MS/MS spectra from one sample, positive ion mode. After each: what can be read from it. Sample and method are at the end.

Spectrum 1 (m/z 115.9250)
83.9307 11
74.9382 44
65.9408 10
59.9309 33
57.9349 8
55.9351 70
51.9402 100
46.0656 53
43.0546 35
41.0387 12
Reads as inorganic or metal-containing ion. Estimated probability 0.80. tR 1074 s.

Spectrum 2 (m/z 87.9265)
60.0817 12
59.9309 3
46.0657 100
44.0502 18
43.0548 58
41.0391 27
Formula: undetermined. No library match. tR 1072 s.

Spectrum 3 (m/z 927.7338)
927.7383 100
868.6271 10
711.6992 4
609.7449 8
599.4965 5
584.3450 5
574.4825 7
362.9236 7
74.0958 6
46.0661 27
Small ions: 74.0958 C4H12N+, 46.0661 C2H8N+. Formula: undetermined. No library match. tR 1093 s.

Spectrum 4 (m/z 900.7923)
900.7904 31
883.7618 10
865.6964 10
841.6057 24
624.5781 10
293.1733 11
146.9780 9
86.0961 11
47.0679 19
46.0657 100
Losses from the precursor: NH3 to 883.7618. Small ions: 86.0961 C5H12N+, 46.0657 C2H8N+. Formula: undetermined. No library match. tR 1081 s.

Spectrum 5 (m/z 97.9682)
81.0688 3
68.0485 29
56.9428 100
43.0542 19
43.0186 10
Formula: undetermined. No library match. tR 1072 s.

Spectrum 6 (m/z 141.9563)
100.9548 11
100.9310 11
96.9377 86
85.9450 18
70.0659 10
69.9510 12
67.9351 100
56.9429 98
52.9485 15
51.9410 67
Reads as inorganic or metal-containing ion. Estimated probability 0.80. tR 1094 s.

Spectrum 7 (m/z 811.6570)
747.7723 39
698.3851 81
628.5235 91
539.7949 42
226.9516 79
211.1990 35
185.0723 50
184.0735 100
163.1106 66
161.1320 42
Small ions: 161.1320 C12H17+. Formula: undetermined. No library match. tR 1093 s.

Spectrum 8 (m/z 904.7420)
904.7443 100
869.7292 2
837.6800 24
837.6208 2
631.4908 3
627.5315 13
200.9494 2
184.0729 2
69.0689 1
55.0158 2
Tentative composition C58H98NO6+. Estimated probability 0.54. tR 1078 s.
Annotated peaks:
  69.0689: C5H9+
  627.5315: C41H71O4+
  631.4908: C39H67O6+
  837.6800: C57H89O4+ loss of CH9NO2
  904.7443: C58H98NO6+ (precursor)

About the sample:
Organism or sample type: Homo sapiens
MS platform: 6545 Q-TOF LC/MS
Study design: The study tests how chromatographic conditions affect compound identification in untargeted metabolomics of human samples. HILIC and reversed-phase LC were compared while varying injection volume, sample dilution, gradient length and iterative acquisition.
Dose: 5 uL injection
Method: reversed-phase LC
Study: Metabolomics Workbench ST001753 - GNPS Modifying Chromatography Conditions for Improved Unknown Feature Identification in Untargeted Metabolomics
Keywords: GNPS
Accession: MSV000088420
